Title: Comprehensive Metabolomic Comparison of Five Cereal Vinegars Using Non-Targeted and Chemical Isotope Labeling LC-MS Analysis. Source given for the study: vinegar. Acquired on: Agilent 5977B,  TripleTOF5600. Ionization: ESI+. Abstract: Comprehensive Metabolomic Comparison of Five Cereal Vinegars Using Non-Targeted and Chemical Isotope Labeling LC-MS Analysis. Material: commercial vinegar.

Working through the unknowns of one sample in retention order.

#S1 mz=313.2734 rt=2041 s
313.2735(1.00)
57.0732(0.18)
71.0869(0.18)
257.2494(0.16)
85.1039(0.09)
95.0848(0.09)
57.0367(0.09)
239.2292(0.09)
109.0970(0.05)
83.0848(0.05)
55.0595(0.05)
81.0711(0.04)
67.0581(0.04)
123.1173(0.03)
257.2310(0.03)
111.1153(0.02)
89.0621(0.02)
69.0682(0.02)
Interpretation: Best ion formula, uncertain: C19H37O3+. May be an in-source fragment.

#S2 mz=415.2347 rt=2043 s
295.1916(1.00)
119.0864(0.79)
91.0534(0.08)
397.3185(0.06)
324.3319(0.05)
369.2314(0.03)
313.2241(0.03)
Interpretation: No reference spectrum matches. Formula candidates: C22H31N4O4+ (84% of fragment height). Fragments with one fitting formula: 119.0864 C9H11+.

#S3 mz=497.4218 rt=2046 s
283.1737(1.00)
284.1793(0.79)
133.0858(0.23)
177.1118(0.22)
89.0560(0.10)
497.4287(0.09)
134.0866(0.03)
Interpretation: Best ion formula, uncertain: C26H58NO7+. The selected precursor is its M+1 isotope peak.

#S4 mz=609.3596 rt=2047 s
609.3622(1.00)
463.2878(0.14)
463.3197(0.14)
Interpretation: Best ion formula, uncertain: C31H54NaO10+.
Annotated peaks: 463.2878 C21H44NaO9+; 609.3622 C31H54NaO10+ (precursor)

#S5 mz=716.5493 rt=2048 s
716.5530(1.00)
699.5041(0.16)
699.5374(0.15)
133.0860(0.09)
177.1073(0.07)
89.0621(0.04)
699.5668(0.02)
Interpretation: Best ion formula, uncertain: C36H78NO12+. This spectrum alone may not be enough to confirm it.

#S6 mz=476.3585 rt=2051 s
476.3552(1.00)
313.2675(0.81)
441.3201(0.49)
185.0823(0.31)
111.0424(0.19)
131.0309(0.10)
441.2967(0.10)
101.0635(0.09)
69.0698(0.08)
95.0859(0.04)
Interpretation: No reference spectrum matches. Formula: undetermined. Fragments with one fitting formula: 95.0859 C7H11+, 69.0698 C5H9+.

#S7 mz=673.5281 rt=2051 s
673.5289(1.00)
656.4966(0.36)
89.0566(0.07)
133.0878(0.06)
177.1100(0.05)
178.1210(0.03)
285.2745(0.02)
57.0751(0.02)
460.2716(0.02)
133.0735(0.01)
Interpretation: Best ion formula, uncertain: C34H74NO11+. The selected precursor is its M+1 isotope peak. Confidence 0.51.

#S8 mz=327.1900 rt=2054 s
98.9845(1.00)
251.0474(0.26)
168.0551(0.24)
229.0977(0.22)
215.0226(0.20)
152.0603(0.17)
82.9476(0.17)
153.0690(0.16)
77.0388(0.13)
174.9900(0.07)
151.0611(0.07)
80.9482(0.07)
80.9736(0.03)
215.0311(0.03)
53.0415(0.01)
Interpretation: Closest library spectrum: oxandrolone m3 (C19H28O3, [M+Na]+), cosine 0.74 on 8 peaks; too weak to name it. Formula: undetermined. Fragments with one fitting formula: 77.0388 C6H5+.

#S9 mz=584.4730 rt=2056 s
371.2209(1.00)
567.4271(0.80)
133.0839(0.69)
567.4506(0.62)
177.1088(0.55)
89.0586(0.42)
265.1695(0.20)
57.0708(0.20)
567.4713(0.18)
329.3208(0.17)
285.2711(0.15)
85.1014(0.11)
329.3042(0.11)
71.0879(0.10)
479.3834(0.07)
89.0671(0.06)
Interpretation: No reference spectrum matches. Formula: undetermined. Mass differences fit NH3 to 567.4506. Fragments with one fitting formula: 85.1014 C6H13+, 57.0708 C4H9+.

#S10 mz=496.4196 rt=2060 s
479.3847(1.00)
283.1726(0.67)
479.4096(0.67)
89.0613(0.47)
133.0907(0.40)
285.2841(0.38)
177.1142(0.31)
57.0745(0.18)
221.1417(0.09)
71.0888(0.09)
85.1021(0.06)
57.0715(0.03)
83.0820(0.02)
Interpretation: Best ion formula, uncertain: C26H58NO7+. This spectrum alone may not be enough to confirm it.

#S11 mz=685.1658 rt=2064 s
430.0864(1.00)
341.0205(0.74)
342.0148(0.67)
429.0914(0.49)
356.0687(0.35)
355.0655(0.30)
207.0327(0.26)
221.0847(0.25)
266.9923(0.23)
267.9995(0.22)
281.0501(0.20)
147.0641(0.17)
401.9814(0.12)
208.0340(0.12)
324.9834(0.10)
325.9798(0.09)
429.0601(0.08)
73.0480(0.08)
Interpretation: Likely siloxane background ion. Confidence 0.95.

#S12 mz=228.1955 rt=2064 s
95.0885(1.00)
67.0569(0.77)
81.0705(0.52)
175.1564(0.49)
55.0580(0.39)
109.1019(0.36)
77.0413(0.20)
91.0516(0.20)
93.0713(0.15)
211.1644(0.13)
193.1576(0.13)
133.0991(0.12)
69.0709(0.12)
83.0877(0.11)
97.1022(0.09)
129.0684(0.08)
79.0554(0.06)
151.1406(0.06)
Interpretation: The ion is C13H26NO2+. A better scan would help confirm this. Some main peaks are unassigned, so the spectrum may be mixed.

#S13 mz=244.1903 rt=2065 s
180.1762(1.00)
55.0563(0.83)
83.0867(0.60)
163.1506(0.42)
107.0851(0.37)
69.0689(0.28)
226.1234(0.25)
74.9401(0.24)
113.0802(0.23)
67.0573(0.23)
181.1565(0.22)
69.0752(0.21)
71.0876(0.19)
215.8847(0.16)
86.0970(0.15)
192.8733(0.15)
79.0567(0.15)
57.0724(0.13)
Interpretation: Likely formula C13H25NO3 ([M+H]+, ion C13H26NO3+). Some main peaks are unassigned, so the spectrum may be mixed.

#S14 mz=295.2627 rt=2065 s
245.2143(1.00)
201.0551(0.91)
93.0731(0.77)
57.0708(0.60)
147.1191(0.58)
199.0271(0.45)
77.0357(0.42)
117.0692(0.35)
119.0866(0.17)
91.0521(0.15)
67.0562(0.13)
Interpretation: Best ion formula, uncertain: C19H35O2+.

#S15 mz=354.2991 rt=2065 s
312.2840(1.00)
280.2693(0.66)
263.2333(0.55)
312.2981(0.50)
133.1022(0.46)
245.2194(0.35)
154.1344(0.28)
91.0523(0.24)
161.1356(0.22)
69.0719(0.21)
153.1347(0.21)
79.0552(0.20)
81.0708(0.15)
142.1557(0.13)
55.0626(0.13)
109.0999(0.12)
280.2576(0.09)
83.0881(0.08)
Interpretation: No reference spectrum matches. Formula: undetermined. Fragments with one fitting formula: 133.1022 C10H13+, 81.0708 C6H9+, 79.0552 C6H7+.

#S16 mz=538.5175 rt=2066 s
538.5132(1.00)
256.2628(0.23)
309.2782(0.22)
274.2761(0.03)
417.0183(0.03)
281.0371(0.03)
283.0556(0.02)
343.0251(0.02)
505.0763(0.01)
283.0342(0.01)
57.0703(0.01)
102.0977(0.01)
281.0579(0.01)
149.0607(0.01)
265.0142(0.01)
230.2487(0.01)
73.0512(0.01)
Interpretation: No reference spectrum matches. Formula candidates: C34H68NO3+ (59% of fragment height). Top candidate: [M+H]+ of C34H67NO3. Assuming C34H68NO3+: fragment formulas: 309.2782 C20H37O2+, 274.2761 C16H36NO2+, 256.2628 C16H34NO+, 57.0703 C4H9+.

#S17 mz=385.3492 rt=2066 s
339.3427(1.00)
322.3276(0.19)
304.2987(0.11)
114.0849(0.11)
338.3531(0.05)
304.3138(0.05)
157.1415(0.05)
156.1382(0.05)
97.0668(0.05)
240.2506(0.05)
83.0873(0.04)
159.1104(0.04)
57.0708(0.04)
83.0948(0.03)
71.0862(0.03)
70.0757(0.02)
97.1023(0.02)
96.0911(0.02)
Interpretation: Best ion formula, uncertain: C23H46NO3+. The selected precursor is its M+1 isotope peak.

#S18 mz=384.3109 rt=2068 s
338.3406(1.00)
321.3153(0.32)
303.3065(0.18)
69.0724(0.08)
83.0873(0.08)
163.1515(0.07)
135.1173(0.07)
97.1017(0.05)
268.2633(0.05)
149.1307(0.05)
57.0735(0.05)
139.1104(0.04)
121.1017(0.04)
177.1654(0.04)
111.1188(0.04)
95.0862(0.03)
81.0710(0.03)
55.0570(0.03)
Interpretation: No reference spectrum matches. Formula: undetermined. Fragments with one fitting formula: 135.1173 C10H15+, 97.1017 C7H13+.

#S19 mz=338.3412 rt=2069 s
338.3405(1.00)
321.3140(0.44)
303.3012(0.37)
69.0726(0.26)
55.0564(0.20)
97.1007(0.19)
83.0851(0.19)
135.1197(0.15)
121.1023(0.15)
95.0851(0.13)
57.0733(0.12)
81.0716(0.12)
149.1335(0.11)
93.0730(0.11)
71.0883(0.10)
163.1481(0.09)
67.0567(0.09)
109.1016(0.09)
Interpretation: The ion is C22H44NO+.

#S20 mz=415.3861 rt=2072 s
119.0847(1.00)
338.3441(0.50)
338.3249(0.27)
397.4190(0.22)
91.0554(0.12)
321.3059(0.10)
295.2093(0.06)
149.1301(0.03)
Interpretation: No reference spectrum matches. Formula candidates: C24H51N2O3+ (54% of fragment height). Fragments with one fitting formula: 91.0554 C7H7+.

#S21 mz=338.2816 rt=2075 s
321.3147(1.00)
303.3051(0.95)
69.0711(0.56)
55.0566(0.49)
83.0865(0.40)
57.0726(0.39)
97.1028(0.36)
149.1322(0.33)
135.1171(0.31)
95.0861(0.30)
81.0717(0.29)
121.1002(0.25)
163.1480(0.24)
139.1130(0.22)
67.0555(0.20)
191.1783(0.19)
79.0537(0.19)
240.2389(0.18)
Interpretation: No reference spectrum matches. Formula: undetermined. Fragments with one fitting formula: 163.1480 C12H19+, 149.1322 C11H17+, 139.1130 C9H15O+, 135.1171 C10H15+, 95.0861 C7H11+, 83.0865 C6H11+, 69.0711 C5H9+, 67.0555 C5H7+.

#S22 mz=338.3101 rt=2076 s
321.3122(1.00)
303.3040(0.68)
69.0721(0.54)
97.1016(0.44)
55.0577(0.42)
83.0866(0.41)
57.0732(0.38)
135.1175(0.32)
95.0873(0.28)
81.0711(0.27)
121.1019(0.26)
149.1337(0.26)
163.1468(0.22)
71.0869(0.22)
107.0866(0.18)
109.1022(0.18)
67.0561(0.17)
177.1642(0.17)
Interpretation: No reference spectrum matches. Formula: undetermined. Fragments with one fitting formula: 135.1175 C10H15+, 121.1019 C9H13+, 109.1022 C8H13+, 107.0866 C8H11+, 97.1016 C7H13+, 83.0866 C6H11+, 81.0711 C6H9+.

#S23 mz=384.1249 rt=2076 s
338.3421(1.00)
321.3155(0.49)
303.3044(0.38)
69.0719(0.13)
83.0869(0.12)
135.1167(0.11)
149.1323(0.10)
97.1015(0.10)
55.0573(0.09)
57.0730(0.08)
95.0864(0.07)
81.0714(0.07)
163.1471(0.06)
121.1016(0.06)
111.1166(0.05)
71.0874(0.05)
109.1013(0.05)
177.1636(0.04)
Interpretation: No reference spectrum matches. Formula: undetermined. Fragments with one fitting formula: 149.1323 C11H17+, 135.1167 C10H15+, 121.1016 C9H13+, 111.1166 C8H15+, 97.1015 C7H13+, 95.0864 C7H11+.

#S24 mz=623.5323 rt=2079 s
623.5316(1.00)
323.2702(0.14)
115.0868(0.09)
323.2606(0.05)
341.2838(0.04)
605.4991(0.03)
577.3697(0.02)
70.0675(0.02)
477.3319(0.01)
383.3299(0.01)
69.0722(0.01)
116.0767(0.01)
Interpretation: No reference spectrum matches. Formula candidates: C37H71N2O5+ (72% of fragment height). Fragments with one fitting formula: 115.0868 C5H11N2O+.

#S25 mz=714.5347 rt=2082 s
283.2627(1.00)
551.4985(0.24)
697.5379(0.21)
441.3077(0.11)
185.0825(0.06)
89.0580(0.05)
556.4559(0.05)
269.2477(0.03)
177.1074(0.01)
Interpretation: Best ion formula, uncertain: C36H76NO12+. Confidence 0.59.
Annotated peaks: 185.0825 C9H13O4+; 283.2627 C18H35O2+; 441.3077 C21H45O9+
Candidates for C36H72O12 [M+NH4]+, with the chance of each: CCCCCCCCCCCCCCCC(=O)OCCOCCOCCOCCOCCOCCOCCOCCOCCOCCO: 0.16; not listed: 0.84
